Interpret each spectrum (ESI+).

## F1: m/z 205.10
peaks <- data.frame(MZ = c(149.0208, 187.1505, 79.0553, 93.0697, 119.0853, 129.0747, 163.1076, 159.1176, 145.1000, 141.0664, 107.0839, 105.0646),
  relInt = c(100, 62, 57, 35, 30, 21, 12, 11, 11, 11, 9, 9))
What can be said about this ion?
Unassigned. Retention 737 s.

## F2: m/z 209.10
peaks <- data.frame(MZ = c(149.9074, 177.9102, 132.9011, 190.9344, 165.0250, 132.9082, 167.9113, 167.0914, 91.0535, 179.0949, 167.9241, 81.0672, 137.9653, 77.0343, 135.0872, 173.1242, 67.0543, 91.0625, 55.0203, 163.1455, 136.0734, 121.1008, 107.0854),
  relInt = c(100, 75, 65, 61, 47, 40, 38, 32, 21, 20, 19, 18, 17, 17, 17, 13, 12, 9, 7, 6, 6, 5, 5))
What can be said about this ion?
Likely inorganic or metal-containing ion. This scan alone may not settle the call. Retention 738 s.

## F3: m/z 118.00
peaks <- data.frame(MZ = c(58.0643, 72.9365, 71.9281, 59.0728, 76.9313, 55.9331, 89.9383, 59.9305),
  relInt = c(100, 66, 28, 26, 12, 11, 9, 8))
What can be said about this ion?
Likely inorganic or metal-containing ion. Retention 737 s.

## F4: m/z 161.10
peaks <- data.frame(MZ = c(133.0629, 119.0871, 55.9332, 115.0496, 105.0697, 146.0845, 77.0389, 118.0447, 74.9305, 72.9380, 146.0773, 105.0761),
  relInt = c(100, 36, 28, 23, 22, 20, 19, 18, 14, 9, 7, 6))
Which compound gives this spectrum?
Likely inorganic or metal-containing ion. This scan alone may not settle the call. The spectrum may be mixed. Retention 737 s.

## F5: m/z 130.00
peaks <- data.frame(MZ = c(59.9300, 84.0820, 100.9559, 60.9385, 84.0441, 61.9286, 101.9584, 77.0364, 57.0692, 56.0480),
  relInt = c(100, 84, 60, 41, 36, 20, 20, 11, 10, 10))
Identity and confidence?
Likely inorganic or metal-containing ion. Retention 737 s.

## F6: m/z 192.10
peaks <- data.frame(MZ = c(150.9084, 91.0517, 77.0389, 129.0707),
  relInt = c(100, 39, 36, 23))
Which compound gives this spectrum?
Likely inorganic or metal-containing ion. This scan alone may not settle the call. Retention 736 s.

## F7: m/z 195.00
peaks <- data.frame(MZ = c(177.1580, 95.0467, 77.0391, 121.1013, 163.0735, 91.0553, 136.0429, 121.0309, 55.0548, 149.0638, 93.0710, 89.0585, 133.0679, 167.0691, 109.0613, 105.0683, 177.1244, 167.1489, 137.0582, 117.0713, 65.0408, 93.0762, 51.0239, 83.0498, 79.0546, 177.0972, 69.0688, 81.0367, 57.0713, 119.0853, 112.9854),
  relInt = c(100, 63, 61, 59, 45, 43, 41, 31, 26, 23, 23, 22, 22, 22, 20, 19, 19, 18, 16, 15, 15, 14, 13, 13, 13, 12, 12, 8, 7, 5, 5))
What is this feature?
Not annotated. Retention 738 s.

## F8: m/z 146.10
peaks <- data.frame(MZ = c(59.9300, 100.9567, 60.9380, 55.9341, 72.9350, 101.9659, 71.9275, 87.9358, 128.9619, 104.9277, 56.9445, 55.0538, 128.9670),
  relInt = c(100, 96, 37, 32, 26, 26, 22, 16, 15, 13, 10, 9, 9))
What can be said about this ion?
Likely inorganic or metal-containing ion. Retention 737 s.

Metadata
Source: Mus musculus
Instrument: ABI Sciex 5600 TripleTOF
Treatment: none (chow diet)
Genotype: wild type
Material: serum
Sample: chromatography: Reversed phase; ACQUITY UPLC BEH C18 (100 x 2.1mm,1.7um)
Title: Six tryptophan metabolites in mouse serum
